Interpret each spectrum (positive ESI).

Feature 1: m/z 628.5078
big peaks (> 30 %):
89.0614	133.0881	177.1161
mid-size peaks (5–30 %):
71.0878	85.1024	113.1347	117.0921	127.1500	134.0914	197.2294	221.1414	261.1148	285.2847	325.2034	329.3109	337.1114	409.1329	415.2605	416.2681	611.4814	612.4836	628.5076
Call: Losses from the precursor: NH3 to 611.4814. By mass alone: 127.1500 C9H19+, 89.0614 C4H9O2+, 85.1024 C6H13+. Commonly read as 89.0614 (polyethylene glycol unit), though other structures fit. Formula: undetermined. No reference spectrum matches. It comes off at 471 s.

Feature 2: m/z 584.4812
big peaks (> 30 %):
89.0610 [C4H9O2+]	133.0882	177.1152
mid-size peaks (5–30 %):
85.1034	99.1176 [C7H15+]	134.0917	197.2301	221.1424	267.1590 [C15H23O4+]	285.2811 [C18H37O2+]	329.3116	371.2330	567.4548	568.4639	582.3844	584.4832
small peaks (≤ 5 %):
87.0454 [C4H7O2+]	111.1195	113.1349	178.1172	265.1691	283.1765 [C12H27O7+]
Call: Ion formula probably C30H66NO9+. This scan alone may not settle the call. It comes off at 472 s.

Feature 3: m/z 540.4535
big peaks (> 30 %):
89.0611	133.0882	177.1149	327.2032 [C14H31O8+]
mid-size peaks (5–30 %):
85.1034	113.1336 [C8H17+]	117.0936	127.1492 [C9H19+]	134.0911	178.1190	197.2302	221.1418	239.1517	283.1831	328.2119	329.3119	523.4296	524.4299	537.3761
small peaks (≤ 5 %):
71.0868 [C5H11+]	135.1055	141.1647 [C10H21+]
Call: Ion formula probably C28H62NO8+. This scan alone may not settle the call. It comes off at 473 s.

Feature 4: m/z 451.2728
big peaks (> 30 %):
451.2728 [precursor]
mid-size peaks (5–30 %):
133.0878 [C6H13O3+]	395.2081 [C19H32NaO7+ (C4H8 lost)]
small peaks (≤ 5 %):
71.0886	85.1036	89.0618 [C4H9O2+]	105.0351 [C7H5O+]	135.1181 [C10H15+]	141.1714	149.0614 [C9H9O2+]	161.0968 [C11H13O+]	195.1241 [C8H19O5+]	205.1609 [C14H21O+]	229.1602 [C16H21O+]	233.1582	239.1512 [C10H23O6+]	383.3367	396.2144	425.3421	435.3343	435.3763	449.3197
Call: Ion formula probably C23H40NaO7+. Another ion of the same compound would help confirm this. It comes off at 474 s.

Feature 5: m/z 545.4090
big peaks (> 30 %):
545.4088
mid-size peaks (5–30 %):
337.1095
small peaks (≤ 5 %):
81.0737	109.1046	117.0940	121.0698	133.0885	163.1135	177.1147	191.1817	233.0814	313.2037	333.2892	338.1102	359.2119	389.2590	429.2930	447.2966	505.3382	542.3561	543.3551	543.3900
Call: Ion formula probably C28H58NaO8+. Another ion of the same compound would help confirm this. It comes off at 478 s.

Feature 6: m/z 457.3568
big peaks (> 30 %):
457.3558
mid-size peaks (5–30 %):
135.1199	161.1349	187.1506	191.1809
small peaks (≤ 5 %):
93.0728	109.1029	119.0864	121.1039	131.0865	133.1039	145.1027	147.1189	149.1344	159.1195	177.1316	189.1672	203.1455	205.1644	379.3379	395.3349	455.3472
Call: Ion formula probably C30H47O3+. What was isolated is the M+2 isotope of that ion. It comes off at 480 s.

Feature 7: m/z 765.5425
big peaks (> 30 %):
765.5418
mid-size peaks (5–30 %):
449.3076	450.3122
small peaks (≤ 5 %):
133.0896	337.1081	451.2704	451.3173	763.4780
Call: Ion formula probably C42H79NaO8P+. Another ion of the same compound would help confirm this. It comes off at 481 s.

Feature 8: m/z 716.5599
big peaks (> 30 %):
89.0621	133.0878 [C6H13O3+]	177.1150	716.5618
mid-size peaks (5–30 %):
71.0892	85.1042	87.0461 [C4H7O2+]	117.0918 [C6H13O2+]	127.1488 [C9H19+]	132.0752	141.1673	197.2300	221.1427	285.2834	329.3077 [C20H41O3+]	337.1098	353.2187 [C16H33O8+]	479.2690	699.5303 [C36H75O12+ (NH3 lost)]	700.5400	713.4532	714.4482
Call: Ion formula probably C36H78NO12+. This scan alone may not settle the call. It comes off at 482 s.

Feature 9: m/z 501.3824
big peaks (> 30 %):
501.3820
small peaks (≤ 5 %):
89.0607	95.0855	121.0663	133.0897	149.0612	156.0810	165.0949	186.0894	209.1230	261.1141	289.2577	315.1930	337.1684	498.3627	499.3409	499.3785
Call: Ion formula probably C26H54NaO7+. Another ion of the same compound would help confirm this. It comes off at 483 s.

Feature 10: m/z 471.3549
big peaks (> 30 %):
113.0239 [C5H5O3+]	161.1355	411.3304 [C28H43O2+ (CH4N2O lost)]	412.3356
mid-size peaks (5–30 %):
95.0881	109.1020 [C8H13+]	135.1188 [C10H15+]	159.1186 [C12H15+]	167.0002	185.0095	261.1159	339.2740	340.2757	341.2887	369.3185 [C26H41O+]	370.3242	383.3353 [C27H43O+ (C2H4N2O2 lost)]	393.3225	413.3316	437.3491	453.3419	469.3656
Call: Ion formula probably C29H47N2O3+. This scan alone may not settle the call. It comes off at 484 s.

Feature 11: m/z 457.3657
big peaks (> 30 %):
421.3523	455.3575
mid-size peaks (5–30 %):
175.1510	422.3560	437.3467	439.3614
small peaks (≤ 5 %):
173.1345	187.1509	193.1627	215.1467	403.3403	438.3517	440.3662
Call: Tentative formulas, best first: C30H49O3+ (73% of fragment height). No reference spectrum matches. It comes off at 485 s.

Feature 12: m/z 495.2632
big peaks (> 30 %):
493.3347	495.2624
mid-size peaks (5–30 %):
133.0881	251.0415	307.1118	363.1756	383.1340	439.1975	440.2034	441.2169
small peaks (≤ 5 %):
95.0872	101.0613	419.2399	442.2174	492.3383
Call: Ion formula probably C30H40O4P+. This scan alone may not settle the call. It comes off at 486 s.

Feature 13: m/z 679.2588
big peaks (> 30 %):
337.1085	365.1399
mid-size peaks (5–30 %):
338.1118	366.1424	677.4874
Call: Tentative formulas, best first: C33H43O15+ (82% of fragment height); C31H44NaO15+ (82% of fragment height). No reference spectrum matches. It comes off at 486 s.

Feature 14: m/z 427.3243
big peaks (> 30 %):
243.1773 [C17H23O+]	340.2795	381.3204 [C27H41O+ (CH2O2 lost)]
mid-size peaks (5–30 %):
83.0885	105.0347 [C7H5O+]	121.1045	133.1034	135.1175 [C10H15+]	149.1330 [C11H17+]	159.1174 [C12H15+]	161.0992	189.0197	201.1333	271.1772	289.1792 [C18H25O3+]	311.2964 [C20H39O2+]	325.2560 [C23H33O+]	339.2649 [C24H35O+ (C4H8O2 lost)]	341.2792	382.3193	409.3188	425.3312
Call: Ion formula probably C28H43O3+. This scan alone may not settle the call. It comes off at 488 s.

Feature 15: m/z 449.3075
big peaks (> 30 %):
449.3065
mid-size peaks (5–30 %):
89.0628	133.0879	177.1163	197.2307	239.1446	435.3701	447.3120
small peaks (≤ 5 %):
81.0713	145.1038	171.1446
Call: Ion formula probably C28H42NaO3+. Another ion of the same compound would help confirm this. It comes off at 489 s.

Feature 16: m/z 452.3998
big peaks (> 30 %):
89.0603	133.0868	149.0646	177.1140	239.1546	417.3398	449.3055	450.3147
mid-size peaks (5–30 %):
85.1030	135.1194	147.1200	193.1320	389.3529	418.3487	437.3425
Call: Ion formula probably C24H54NO6+. This scan alone may not settle the call. It comes off at 490 s.

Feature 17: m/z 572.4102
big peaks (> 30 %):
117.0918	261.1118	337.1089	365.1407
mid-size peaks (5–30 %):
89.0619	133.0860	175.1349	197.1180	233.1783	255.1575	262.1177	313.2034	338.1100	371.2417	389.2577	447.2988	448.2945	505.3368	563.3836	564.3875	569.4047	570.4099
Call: Ion formula probably C31H58NO8+. The call may need more than this one scan. It comes off at 492 s.

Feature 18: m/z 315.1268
big peaks (> 30 %):
105.0352 [C7H5O+]	149.0617 [C9H9O2+]
mid-size peaks (5–30 %):
150.0645
Call: Likely Diethylene glycol dibenzoate, O=C(OCCOCCOC(=O)c1ccccc1)c1ccccc1 or a close isomer (C18H18O5, [M+H]+). It comes off at 493 s.
Candidates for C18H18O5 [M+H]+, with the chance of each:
Diethylene glycol dibenzoate, O=C(OCCOCCOC(=O)c1ccccc1)c1ccccc1 0.45
other 0.55

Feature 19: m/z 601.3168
big peaks (> 30 %):
315.1005	601.3173 [precursor]
mid-size peaks (5–30 %):
179.0699	259.0378	471.1810 [C20H33NaO9P+]	499.2487	501.2642	527.2441 [C24H41NaO9P+ (C4H10O lost)]	545.2542 [C24H43NaO10P+ (C4H8 lost)]
small peaks (≤ 5 %):
177.0309	180.0736	197.0799	260.0426	316.1046	369.1121	443.1859	445.2019	472.1822	489.1918 [C20H35NaO10P+]	500.2507	528.2493	546.2574
Call: Likely formula C28H51O10P ([M+Na]+, ion C28H51NaO10P+). This scan alone may not settle the call. It comes off at 495 s.

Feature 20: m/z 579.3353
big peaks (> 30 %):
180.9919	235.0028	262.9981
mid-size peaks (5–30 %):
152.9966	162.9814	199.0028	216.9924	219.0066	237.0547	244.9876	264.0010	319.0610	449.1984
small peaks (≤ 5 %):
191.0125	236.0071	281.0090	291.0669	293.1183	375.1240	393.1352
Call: Ion formula probably C28H52O10P+. This scan alone may not settle the call. It comes off at 496 s.

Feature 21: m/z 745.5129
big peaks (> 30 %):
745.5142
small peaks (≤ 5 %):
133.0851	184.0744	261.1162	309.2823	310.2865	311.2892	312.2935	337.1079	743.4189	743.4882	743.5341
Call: Ion formula probably C38H74NaO12+. Another ion of the same compound would help confirm this. It comes off at 508 s.

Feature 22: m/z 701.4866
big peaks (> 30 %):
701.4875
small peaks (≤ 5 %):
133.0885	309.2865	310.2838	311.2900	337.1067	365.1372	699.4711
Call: Ion formula probably C36H70NaO11+. This scan alone may not settle the call. It comes off at 509 s.

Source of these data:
Source: Homo sapiens
Mass spectrometer: maXis
Preparation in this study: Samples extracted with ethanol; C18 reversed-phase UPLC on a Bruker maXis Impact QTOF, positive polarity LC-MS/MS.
Material: oral cavity swab
Method: C18 RP-UPLC maXis Impact positive mode
Clinical group: healthy late preterm infant
MassIVE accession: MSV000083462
